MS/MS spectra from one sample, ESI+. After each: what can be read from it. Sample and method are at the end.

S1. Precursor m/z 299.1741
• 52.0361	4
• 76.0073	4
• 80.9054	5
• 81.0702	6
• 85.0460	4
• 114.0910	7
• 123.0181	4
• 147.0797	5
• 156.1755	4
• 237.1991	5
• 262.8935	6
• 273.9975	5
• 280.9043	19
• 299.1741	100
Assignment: Tentative composition C18H23N2O2+. This scan alone may not settle the call. Retention time: 7.1 min.

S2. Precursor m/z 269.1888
• 79.0546	13 (C6H7+)
• 81.0702	31 (C6H9+)
• 85.0651	33 (C5H9O+)
• 93.0700	26 (C7H9+)
• 95.0859	34 (C7H11+)
• 107.0856	32 (C8H11+)
• 109.1014	15 (C8H13+)
• 119.0857	15 (C9H11+)
• 121.1014	27 (C9H13+)
• 129.0700	15 (C10H9+)
• 131.0855	25 (C10H11+)
• 133.1009	27 (C10H13+)
• 135.1162	15 (C10H15+)
• 145.1008	15 (C11H13+)
• 149.1322	15 (C11H17+)
• 157.1006	59 (C12H13+)
• 159.1167	37 (C12H15+)
• 169.1012	39 (C13H13+)
• 171.1163	27 (C13H15+)
• 181.1006	13 (C14H13+)
• 187.1105	14
• 195.1167	65 (C15H15+)
• 199.1481	30 (C15H19+)
• 209.1158	92
• 211.1477	60 (C16H19+)
• 233.1524	14
• 251.1798	28 (C19H23+)
• 269.1896	100 (C19H25O+ precursor)
Assignment: Ion formula C19H25O+; adduct and structure open. Estimated probability 1.00. Retention time: 8.2 min.

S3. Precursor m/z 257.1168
• 57.0704	6 (C4H9+)
• 67.0547	6 (C5H7+)
• 70.9014	5
• 90.0247	5
• 91.0545	100 (C7H7+)
• 95.0858	8 (C7H11+)
• 105.0337	98 (C7H5O+)
• 106.0369	8
• 107.9259	7
• 109.1013	10 (C8H13+)
• 119.0860	6 (C9H11+)
• 131.0855	37 (C10H11+)
• 133.1010	10 (C10H13+)
• 134.8253	6
• 147.1173	9
• 148.8154	7
• 149.0605	7 (C9H9O2+)
• 151.0750	14 (C9H11O2+)
• 161.0965	6 (C11H13O+)
• 163.0751	38 (C10H11O2+)
• 165.0547	8 (C9H9O3+)
• 169.1004	10 (C13H13+)
• 175.1474	11
• 197.1328	27
• 211.1484	24
• 221.1544	10
• 257.1176	38 (C16H17O3+ precursor)
Assignment: Ion C16H17O3+, likely [M+H]+ of C16H16O3; structure open. Estimated probability 0.82. Retention time: 8.4 min.
Ranked candidates for C16H16O3 [M+H]+: 2-(3,4-dimethoxyphenyl)-1-phenylethanone, COc1ccc(CC(=O)c2ccccc2)cc1OC: 38% | not listed: 62%

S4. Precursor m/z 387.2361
• 55.0549	20 (C4H7+)
• 79.0548	13 (C6H7+)
• 81.0703	39 (C6H9+)
• 95.0858	19 (C7H11+)
• 97.1014	80 (C7H13+)
• 99.0443	17 (C5H7O2+)
• 107.0857	55 (C8H11+)
• 121.1014	14 (C9H13+)
• 125.0959	100 (C8H13O+)
• 135.0804	15 (C9H11O+)
• 149.0960	14 (C10H13O+)
• 167.1061	53 (C10H15O2+)
• 171.1015	51 (C9H15O3+)
• 183.1021	19 (C10H15O3+)
• 189.1118	20 (C9H17O4+)
• 251.1788	42 (C19H23+)
• 274.1444	41
• 276.1224	41
• 287.1999	49 (C19H27O2+)
• 288.2041	18
• 305.1753	30 (C18H25O4+)
• 307.1892	14 (C18H27O4+)
• 315.1940	18 (C20H27O3+)
• 327.0828	16
• 333.2064	17 (C20H29O4+)
• 341.1006	35
• 369.0970	48
• 370.1999	90
Assignment: Tentative composition C20H35O7+. Estimated probability 0.83. Retention time: 8.4 min.

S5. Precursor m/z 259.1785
• 57.0705	6 (C4H9+)
• 72.9206	5
• 105.0339	11 (C7H5O+)
• 111.0443	13
• 113.0597	9
• 113.9638	14
• 116.9640	8
• 118.9429	7
• 118.9791	7
• 129.1386	31 (C7H17N2+)
• 131.0488	100 (C9H7O+)
• 134.9742	9
• 139.0743	6
• 154.0990	6
• 158.9748	7
• 162.9685	33
• 173.0256	8
• 175.1109	18 (C12H15O+)
• 189.0203	14
• 189.1281	7 (C13H17O+)
• 191.0365	24
• 198.8513	6
• 217.9899	10
• 219.0305	44
Assignment: Ion C16H23N2O+, likely [M+H]+ of C16H22N2O; structure open. Likely class: Cinnamic acids and derivatives. Estimated probability 0.80. Retention time: 5.6 min.
Ranked candidates for C16H22N2O [M+H]+: CC1CN(C(=O)C=Cc2ccccc2)C(C)CN1C: 21% | 3-phenyl-N-propyl-N-pyrrolidin-3-ylprop-2-enamide, CCCN(C(=O)C=Cc1ccccc1)C1CCNC1: 4% | N-methyl-N-(1-methylpiperidin-4-yl)-3-phenylprop-2-enamide, CN1CCC(N(C)C(=O)C=Cc2ccccc2)CC1: 4% | 3-phenyl-1-(4-propylpiperazin-1-yl)prop-2-en-1-one, CCCN1CCN(C(=O)C=Cc2ccccc2)CC1: 4% | not listed: 67%

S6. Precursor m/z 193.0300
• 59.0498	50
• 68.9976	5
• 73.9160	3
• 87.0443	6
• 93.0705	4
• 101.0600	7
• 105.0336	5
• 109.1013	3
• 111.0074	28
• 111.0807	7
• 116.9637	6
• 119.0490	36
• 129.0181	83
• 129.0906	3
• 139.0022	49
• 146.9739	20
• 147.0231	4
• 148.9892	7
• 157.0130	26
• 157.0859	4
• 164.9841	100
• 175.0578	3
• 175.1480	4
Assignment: Small ions: 101.0600 C5H9O2+, 59.0498 C3H7O+. Retention time: 3.4 min.

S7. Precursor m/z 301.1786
• 79.0546	10 (C6H7+)
• 81.0704	10 (C6H9+)
• 93.0699	14 (C7H9+)
• 95.0858	16 (C7H11+)
• 101.0601	9 (C5H9O2+)
• 105.0701	23 (C8H9+)
• 107.0858	17 (C8H11+)
• 121.1013	9 (C9H13+)
• 123.0806	16 (C8H11O+)
• 131.0855	9 (C10H11+)
• 133.1012	8 (C10H13+)
• 135.1169	8 (C10H15+)
• 145.1012	19 (C11H13+)
• 149.0958	18 (C10H13O+)
• 151.0753	26 (C9H11O2+)
• 163.1113	28 (C11H15O+)
• 165.0911	8 (C10H13O2+)
• 173.0957	8 (C12H13O+)
• 191.1058	42 (C12H15O2+)
• 197.0963	16 (C14H13O+)
• 203.1430	20 (C14H19O+)
• 209.1169	42 (C12H17O3+)
• 221.1167	18 (C13H17O3+)
• 231.1383	16 (C15H19O2+)
• 240.2313	100
• 249.1483	58 (C15H21O3+)
• 267.1571	9
• 301.1790	26 (C19H25O3+ precursor)
Assignment: Tentative composition C19H25O3+. Estimated probability 0.86. Retention time: 8.0 min.
Ranked candidates for C19H24O3 [M+H]+: adrenosterone, CC12CC(=O)C3C(CCC4=CC(=O)CCC43C)C1CCC2=O: 10% | CC12CC(=O)C3C(CCC4CC(=O)C=CC43C)C1CCC2=O: 7% | CC12CCC3C(CCC4CC(=O)C=CC43C=O)C1CCC2=O: 6% | CC12CCC3C(C(=O)C=C4CCCCC43C=O)C1CCC2=O: 3% | not listed: 74%

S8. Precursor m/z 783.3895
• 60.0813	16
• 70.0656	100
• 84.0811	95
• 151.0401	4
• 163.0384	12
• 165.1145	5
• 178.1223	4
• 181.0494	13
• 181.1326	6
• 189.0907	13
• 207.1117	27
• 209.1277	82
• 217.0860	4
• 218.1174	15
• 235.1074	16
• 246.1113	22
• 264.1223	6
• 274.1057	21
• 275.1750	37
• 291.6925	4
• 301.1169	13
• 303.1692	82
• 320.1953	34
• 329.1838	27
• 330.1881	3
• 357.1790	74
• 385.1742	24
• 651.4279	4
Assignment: Small ions: 84.0811 C5H10N+, 70.0656 C4H8N+, 60.0813 C3H10N+. Retention time: 7.5 min.

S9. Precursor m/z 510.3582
• 68.8900	6
• 69.0705	8 (C5H9+)
• 81.0705	7 (C6H9+)
• 89.0599	9
• 107.0705	10 (C4H11O3+)
• 107.0858	13 (C8H11+)
• 108.0737	6
• 109.1018	7 (C8H13+)
• 126.8341	6
• 157.1013	26 (C12H13+)
• 159.1169	33 (C12H15+)
• 163.1330	28 (C8H19O3+)
• 171.1167	12 (C13H15+)
• 180.9101	7
• 197.1327	7 (C15H17+)
• 323.0956	12
• 331.1897	28 (C20H27O4+)
• 341.1025	52
• 343.1191	32
• 359.1107	11
• 368.3646	8
• 377.3182	100 (C28H41+)
• 378.3247	24
Assignment: Tentative composition C32H48NO4+. This scan alone may not settle the call. Estimated probability 0.76. Retention time: 8.6 min.

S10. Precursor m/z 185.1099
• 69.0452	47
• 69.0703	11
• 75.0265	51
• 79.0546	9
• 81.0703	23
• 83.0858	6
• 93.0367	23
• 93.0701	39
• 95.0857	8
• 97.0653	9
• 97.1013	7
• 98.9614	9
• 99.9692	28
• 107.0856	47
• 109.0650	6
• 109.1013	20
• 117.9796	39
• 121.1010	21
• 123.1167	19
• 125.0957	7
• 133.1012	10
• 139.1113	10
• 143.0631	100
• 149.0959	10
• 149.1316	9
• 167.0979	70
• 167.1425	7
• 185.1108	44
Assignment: Neutral losses: C3H6 to 143.0631. Small ions: 149.1316 C11H17+, 123.1167 C9H15+, 121.1010 C9H13+, 109.1013 C8H13+, 107.0856 C8H11+, 97.1013 C7H13+, 95.0857 C7H11+, 93.0701 C7H9+, 83.0858 C6H11+, 81.0703 C6H9+, 79.0546 C6H7+, 69.0703 C5H9+, 69.0452 C3H5N2+. Retention time: 8.9 min.

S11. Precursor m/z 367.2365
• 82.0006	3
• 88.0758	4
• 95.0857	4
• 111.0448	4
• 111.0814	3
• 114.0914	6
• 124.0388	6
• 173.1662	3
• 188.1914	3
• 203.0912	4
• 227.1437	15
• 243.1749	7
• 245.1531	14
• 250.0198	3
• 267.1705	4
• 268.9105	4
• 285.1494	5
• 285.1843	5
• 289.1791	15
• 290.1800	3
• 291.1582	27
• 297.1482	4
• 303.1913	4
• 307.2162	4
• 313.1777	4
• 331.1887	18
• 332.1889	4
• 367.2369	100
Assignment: Tentative composition C23H31N2O2+. This scan alone may not settle the call. Retention time: 7.8 min.

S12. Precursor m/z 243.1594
• 57.0706	8 (C4H9+)
• 67.0472	6
• 71.0493	7 (C4H7O+)
• 81.0704	10 (C6H9+)
• 90.0240	7
• 91.0547	43 (C7H7+)
• 92.9800	8
• 97.0650	8 (C6H9O+)
• 105.0337	32 (C7H5O+)
• 107.0863	8 (C8H11+)
• 109.1013	11 (C8H13+)
• 113.0600	10 (C6H9O2+)
• 123.1167	9 (C9H15+)
• 133.1015	15 (C10H13+)
• 135.1165	8 (C10H15+)
• 137.0600	10
• 141.0913	41 (C8H13O2+)
• 151.1121	9 (C10H15O+)
• 183.1170	7
• 201.1266	100
Assignment: Tentative composition C13H23O4+. This scan alone may not settle the call. Estimated probability 0.71. Retention time: 9.1 min.

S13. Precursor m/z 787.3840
• 60.0814	100 (C3H10N+)
• 70.0657	49 (C4H8N+)
• 72.0813	5 (C4H10N+)
• 84.0812	50 (C5H10N+)
• 100.0758	23 (C5H10NO+)
• 181.1339	4
• 207.1126	7 (C11H15N2O2+)
• 209.1279	36 (C11H17N2O2+)
• 210.1318	5
• 211.1442	4
• 250.1072	9 (C13H16NO4+)
• 275.1749	8 (C16H23N2O2+)
• 303.1692	21 (C17H23N2O3+)
• 304.1727	3
• 320.1936	7 (C12H26N5O5+)
• 389.1696	3
Assignment: Ion C38H55N6O12+, likely [2M+H]+ of C19H27N3O6; structure open. This ion alone may not settle the call. Estimated probability 0.74. Retention time: 7.3 min.

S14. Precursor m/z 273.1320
• 79.0546	14 (C6H7+)
• 81.0703	32 (C6H9+)
• 93.0702	29 (C7H9+)
• 95.0859	31 (C7H11+)
• 97.0651	15 (C6H9O+)
• 107.0858	26 (C8H11+)
• 109.1011	15 (C8H13+)
• 119.0856	25 (C9H11+)
• 121.1012	29 (C9H13+)
• 125.0960	15 (C8H13O+)
• 131.0855	31 (C10H11+)
• 133.1005	22 (C10H13+)
• 135.0800	14 (C9H11O+)
• 137.0597	15 (C8H9O2+)
• 145.1012	26 (C11H13+)
• 159.1166	16 (C12H15+)
• 173.1328	27
• 181.1217	100 (C11H17O2+)
• 191.1429	34
• 193.1217	54 (C12H17O2+)
• 196.1325	58
• 201.1272	27
• 211.1331	32 (C12H19O3+)
• 219.1376	36
• 219.1743	32
• 227.1431	30
• 237.1480	27
• 254.1740	15
Assignment: Tentative composition C13H21O6+. Estimated probability 0.61. Retention time: 8.0 min.

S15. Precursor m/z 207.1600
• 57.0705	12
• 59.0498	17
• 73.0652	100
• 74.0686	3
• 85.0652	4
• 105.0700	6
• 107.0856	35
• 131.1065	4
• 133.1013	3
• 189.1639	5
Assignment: Small ions: 73.0652 C4H9O+, 59.0498 C3H7O+, 57.0705 C4H9+. Retention time: 9.2 min.

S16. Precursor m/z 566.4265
• 72.9216	6
• 80.9730	5
• 95.9102	4
• 96.0809	9 (C6H10N+)
• 113.9401	5
• 114.0914	48 (C6H12NO+)
• 194.0437	5
• 209.1647	74 (C12H21N2O+)
• 210.1685	6
• 226.1914	9 (C12H24N3O+)
• 228.1588	39 (C12H22NO3+)
• 315.6870	6
• 321.2639	7
• 322.2475	100 (C18H32N3O2+)
• 323.2538	8
• 339.2756	11 (C18H35N4O2+)
• 341.2426	14 (C18H33N2O4+)
• 357.3761	6
• 395.1169	6
• 404.7869	6
• 435.3320	73 (C24H43N4O3+)
• 436.3356	7
• 453.3438	9 (C24H45N4O4+)
• 548.4158	68 (C30H54N5O4+)
• 549.4120	10
• 566.4255	51 (C30H56N5O5+ precursor)
Assignment: Tentatively O=C1CCCCCNC(=O)CCCCCNC(=O)CCCCCNC(=O)CCCCCNC(=O)CCCCCN1 (C30H55N5O5, [M+H]+). Estimated probability 0.56. Retention time: 7.5 min.
Ranked candidates for C30H55N5O5 [M+H]+: O=C1CCCCCNC(=O)CCCCCNC(=O)CCCCCNC(=O)CCCCCNC(=O)CCCCCN1: 56% | not listed: 44%

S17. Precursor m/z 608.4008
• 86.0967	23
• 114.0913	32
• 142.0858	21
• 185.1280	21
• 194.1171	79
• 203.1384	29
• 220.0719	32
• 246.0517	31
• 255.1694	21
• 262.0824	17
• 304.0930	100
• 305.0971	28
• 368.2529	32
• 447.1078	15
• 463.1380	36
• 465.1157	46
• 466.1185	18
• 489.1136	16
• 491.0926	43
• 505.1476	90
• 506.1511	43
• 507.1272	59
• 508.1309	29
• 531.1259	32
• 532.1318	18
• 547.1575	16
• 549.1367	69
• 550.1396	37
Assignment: Small ions: 114.0913 C6H12NO+, 86.0967 C5H12N+. Retention time: 9.0 min.

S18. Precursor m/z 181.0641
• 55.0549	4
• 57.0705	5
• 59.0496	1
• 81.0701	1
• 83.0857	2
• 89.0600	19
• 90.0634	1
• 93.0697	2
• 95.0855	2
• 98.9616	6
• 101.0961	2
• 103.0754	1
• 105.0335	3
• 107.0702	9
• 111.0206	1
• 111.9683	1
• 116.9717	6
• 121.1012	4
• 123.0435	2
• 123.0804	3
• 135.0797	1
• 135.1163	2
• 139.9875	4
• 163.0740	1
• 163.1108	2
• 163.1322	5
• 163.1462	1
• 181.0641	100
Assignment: Small ions: 107.0702 C4H11O3+, 101.0961 C6H13O+, 93.0697 C7H9+, 89.0600 C4H9O2+, 83.0857 C6H11+, 59.0496 C3H7O+, 57.0705 C4H9+, 55.0549 C4H7+. Retention time: 8.8 min.

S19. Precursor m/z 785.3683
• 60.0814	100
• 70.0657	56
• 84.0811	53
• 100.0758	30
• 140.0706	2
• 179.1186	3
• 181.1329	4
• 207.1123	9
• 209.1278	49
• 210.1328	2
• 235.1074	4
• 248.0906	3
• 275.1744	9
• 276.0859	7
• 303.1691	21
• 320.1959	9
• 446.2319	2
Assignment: Small ions: 100.0758 C5H10NO+, 84.0811 C5H10N+, 70.0657 C4H8N+, 60.0814 C3H10N+. Retention time: 7.4 min.

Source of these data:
Listed for the study as a whole: Bacteria, Fungi
Mass spectrometer: Q Exactive Plus
Preparation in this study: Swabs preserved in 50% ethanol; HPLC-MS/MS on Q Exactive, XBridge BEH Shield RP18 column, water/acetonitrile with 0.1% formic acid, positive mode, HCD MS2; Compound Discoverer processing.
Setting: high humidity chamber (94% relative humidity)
Material: building material coupon swab
Project: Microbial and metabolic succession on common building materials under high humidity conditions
Keywords: metabolomics, built environment
